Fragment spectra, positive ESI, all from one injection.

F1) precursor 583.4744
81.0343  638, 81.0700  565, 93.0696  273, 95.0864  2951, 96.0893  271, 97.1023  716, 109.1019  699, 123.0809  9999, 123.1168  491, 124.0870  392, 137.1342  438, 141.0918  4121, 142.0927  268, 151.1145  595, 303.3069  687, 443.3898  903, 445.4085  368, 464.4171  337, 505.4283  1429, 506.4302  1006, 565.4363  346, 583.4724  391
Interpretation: Best ion formula, uncertain: C38H63O4+. Confidence 0.62. Elutes at 17.4 min.
Annotated peaks: 81.0343 C5H5O+ | 81.0700 C6H9+ | 95.0864 C7H11+ | 97.1023 C7H13+ | 109.1019 C8H13+ | 123.0809 C8H11O+ | 141.0918 C8H13O2+ | 303.3069 C22H39+ | 443.3898 C30H51O2+ | 505.4283 C32H57O4+ loss of C6H6 | 583.4724 C38H63O4+ (precursor)

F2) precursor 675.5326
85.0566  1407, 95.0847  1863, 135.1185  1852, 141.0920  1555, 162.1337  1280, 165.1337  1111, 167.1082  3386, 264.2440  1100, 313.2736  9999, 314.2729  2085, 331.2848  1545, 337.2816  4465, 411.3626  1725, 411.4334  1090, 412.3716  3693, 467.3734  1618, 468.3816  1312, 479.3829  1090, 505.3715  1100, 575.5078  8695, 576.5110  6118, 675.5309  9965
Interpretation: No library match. No formula scored well. Fragments with one fitting formula: 141.0920 C8H13O2+. Elutes at 17.4 min.

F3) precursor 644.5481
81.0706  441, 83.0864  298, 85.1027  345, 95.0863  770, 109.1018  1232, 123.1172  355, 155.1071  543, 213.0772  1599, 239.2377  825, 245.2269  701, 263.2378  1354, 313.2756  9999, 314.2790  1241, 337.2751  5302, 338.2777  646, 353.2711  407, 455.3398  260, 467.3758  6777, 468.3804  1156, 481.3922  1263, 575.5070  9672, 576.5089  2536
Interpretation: Best ion formula, uncertain: C37H74NO7+. Elutes at 17.4 min.

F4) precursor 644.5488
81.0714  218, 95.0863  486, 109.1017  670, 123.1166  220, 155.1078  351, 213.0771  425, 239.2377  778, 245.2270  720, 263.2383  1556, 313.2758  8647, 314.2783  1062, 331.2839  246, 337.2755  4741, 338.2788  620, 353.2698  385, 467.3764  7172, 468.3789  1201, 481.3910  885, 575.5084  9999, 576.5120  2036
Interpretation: Best ion formula, uncertain: C37H74NO7+. Elutes at 17.5 min.

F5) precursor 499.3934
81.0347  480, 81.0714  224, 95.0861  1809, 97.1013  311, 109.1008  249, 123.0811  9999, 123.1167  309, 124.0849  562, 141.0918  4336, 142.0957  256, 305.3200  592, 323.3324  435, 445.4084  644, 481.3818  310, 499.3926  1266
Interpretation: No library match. Candidate ion formulas, none certain: C31H51N2O3+ (71% of fragment height). Fragments with one fitting formula: 95.0861 C7H11+. Elutes at 17.5 min.

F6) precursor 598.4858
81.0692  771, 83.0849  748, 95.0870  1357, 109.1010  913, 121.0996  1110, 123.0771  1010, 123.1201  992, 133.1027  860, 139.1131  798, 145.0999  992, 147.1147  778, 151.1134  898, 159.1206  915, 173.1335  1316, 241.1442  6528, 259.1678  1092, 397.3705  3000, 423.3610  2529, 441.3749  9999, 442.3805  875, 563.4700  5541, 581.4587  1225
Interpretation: Best ion formula, uncertain: C38H64NO4+. Confidence 0.79. Elutes at 17.6 min.
Annotated peaks: 81.0692 C6H9+ | 83.0849 C6H11+ | 109.1010 C8H13+ | 139.1131 C9H15O+ | 151.1134 C10H15O+ | 173.1335 C13H17+ | 241.1442 C13H21O4+ | 397.3705 C25H49O3+ | 423.3610 C30H47O+ | 441.3749 C30H49O2+ | 563.4700 C38H61NO2+• | 581.4587 C38H61O4+ loss of NH3

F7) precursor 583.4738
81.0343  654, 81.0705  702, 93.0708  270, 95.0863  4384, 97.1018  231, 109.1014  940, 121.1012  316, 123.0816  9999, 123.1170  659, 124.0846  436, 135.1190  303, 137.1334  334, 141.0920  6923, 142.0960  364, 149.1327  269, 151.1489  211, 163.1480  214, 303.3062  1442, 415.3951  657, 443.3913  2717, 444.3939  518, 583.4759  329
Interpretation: Best ion formula, uncertain: C38H63O4+. Confidence 0.62. Elutes at 17.6 min.
Annotated peaks: 81.0343 C5H5O+ | 81.0705 C6H9+ | 95.0863 C7H11+ | 109.1014 C8H13+ | 123.0816 C8H11O+ | 141.0920 C8H13O2+ | 303.3062 C22H39+ | 415.3951 C29H51O+ | 443.3913 C30H51O2+ | 583.4759 C38H63O4+ (precursor)

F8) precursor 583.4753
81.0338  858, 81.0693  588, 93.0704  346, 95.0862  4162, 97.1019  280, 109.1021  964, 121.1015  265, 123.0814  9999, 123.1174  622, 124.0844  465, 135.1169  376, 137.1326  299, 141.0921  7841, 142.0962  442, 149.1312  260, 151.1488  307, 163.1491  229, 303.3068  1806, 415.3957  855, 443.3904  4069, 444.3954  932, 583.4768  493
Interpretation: Best ion formula, uncertain: C38H63O4+. Confidence 0.62. Elutes at 17.7 min.
Annotated peaks: 81.0338 C5H5O+ | 81.0693 C6H9+ | 95.0862 C7H11+ | 109.1021 C8H13+ | 123.0814 C8H11O+ | 141.0921 C8H13O2+ | 303.3068 C22H39+ | 415.3957 C29H51O+ | 443.3904 C30H51O2+ | 583.4768 C38H63O4+ (precursor)

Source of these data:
Source given for the study: eudicotyledons
Acquired on: Maxis II q-TOF
Study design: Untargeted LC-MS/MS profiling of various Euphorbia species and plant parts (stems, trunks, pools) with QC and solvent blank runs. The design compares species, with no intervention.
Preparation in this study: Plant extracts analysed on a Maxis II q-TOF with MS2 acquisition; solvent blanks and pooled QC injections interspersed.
Study: Various plant parts
Keywords: Euphorbia, LC-MS
